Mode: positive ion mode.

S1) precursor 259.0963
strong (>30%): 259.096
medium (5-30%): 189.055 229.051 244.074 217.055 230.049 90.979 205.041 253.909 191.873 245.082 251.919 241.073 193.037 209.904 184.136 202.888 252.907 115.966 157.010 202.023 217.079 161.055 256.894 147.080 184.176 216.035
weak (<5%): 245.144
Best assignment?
Ion formula C15H15O4+; adduct and structure open. Eluted at 735 s.

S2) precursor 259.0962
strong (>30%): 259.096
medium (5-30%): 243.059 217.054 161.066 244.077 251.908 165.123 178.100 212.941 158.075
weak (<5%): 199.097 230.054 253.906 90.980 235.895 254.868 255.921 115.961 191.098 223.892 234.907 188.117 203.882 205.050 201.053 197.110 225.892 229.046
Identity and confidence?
Ion formula probably C15H15O4+. Eluted at 724 s.

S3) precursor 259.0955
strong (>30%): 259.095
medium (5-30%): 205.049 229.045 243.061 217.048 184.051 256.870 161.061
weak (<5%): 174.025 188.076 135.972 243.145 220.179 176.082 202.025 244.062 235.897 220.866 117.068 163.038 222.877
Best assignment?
C15H15O4+; most likely C15H14O4 as [M+H]+. No structure assigned. Eluted at 734 s.

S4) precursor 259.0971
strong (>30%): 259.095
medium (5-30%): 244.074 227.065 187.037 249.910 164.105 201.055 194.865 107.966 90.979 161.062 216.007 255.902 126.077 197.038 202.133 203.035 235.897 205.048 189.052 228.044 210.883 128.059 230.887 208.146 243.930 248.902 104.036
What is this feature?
Ion formula probably C15H15O4+. Eluted at 743 s.

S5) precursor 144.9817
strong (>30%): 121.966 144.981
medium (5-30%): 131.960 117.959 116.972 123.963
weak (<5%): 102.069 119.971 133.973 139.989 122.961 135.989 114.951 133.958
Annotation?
Likely inorganic or metal-containing ion. Eluted at 741 s.

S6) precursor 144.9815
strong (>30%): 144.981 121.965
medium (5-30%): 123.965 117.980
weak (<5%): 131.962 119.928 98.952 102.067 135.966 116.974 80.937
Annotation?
Likely inorganic or metal-containing ion. Eluted at 740 s.

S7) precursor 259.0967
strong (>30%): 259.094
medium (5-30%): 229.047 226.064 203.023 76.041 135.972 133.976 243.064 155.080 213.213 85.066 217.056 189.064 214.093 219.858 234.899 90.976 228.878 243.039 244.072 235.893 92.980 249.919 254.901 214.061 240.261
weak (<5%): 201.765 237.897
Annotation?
Ion formula C15H15O4+; adduct and structure open. Eluted at 739 s.

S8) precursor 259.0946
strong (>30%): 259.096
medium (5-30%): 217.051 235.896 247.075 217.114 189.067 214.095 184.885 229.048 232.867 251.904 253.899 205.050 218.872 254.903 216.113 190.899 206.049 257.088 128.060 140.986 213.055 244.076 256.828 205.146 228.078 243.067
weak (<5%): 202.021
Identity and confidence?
Ion formula C15H15O4+; adduct and structure open. This scan alone may not settle the call. Eluted at 745 s.

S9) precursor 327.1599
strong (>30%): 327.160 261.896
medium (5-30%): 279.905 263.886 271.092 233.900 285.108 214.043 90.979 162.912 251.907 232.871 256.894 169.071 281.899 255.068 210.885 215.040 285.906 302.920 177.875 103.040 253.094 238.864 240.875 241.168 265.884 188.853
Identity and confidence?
Ion formula probably C20H23O4+. This scan alone may not settle the call. Much of the strong signal is not assigned to this ion. Eluted at 736 s.

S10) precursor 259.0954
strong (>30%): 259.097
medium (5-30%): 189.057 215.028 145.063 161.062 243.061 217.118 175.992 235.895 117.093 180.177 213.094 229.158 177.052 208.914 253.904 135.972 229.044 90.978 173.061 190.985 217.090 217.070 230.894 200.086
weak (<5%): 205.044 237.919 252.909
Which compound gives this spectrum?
Ion formula probably C15H15O4+. This scan alone may not settle the call. Eluted at 725 s.

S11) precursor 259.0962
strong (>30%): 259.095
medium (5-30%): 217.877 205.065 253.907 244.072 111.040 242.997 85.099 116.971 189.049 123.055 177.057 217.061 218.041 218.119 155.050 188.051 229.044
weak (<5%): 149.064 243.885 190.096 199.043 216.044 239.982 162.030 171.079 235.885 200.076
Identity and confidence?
Ion formula probably C15H15O4+. This scan alone may not settle the call. Eluted at 726 s.

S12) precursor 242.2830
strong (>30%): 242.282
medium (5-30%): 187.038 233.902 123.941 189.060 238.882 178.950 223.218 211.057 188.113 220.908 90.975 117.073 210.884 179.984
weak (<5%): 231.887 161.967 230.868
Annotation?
Ion formula probably C16H36N+. This scan alone may not settle the call. Eluted at 737 s.

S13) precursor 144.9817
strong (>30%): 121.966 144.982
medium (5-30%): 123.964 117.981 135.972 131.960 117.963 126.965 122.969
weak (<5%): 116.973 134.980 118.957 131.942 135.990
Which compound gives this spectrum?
Likely inorganic or metal-containing ion. Eluted at 742 s.

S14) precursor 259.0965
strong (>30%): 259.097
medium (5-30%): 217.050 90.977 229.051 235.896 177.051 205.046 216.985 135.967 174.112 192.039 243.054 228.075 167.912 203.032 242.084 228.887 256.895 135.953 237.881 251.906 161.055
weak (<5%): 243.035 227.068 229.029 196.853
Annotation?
Ion formula probably C15H15O4+. Eluted at 746 s.

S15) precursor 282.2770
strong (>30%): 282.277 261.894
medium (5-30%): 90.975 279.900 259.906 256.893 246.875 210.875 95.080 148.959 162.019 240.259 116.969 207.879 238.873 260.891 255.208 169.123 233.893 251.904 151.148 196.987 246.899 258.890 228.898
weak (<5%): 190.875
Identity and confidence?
Ion formula probably C18H36NO+. This scan alone may not settle the call. Much of the strong signal is not assigned to this ion. Eluted at 740 s.

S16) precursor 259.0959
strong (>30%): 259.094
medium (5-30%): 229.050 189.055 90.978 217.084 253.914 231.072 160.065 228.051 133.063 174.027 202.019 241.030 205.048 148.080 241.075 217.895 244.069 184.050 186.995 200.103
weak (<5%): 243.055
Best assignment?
Ion formula probably C15H15O4+. Eluted at 738 s.

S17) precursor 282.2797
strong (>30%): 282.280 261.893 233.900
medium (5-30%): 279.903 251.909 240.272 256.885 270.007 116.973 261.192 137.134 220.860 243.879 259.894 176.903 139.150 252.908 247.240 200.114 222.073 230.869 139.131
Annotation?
Ion formula probably C18H36NO+. This scan alone may not settle the call. Much of the strong signal is not assigned to this ion. Eluted at 742 s.

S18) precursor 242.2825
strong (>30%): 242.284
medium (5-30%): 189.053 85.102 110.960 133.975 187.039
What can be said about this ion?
Ion formula probably C16H36N+. Eluted at 736 s.

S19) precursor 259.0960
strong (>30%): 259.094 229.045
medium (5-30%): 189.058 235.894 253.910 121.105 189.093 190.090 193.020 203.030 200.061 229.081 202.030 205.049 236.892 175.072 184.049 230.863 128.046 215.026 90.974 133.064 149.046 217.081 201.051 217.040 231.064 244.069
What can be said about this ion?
Ion formula C15H15O4+; adduct and structure open. This scan alone may not settle the call. Much of the strong signal is not assigned to this ion. Eluted at 737 s.

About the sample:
Sample origin: Citrus sinensis
Acquired on: maXis 4G
Preparation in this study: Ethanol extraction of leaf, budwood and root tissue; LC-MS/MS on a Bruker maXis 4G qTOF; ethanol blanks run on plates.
Extract: ethanol
Project: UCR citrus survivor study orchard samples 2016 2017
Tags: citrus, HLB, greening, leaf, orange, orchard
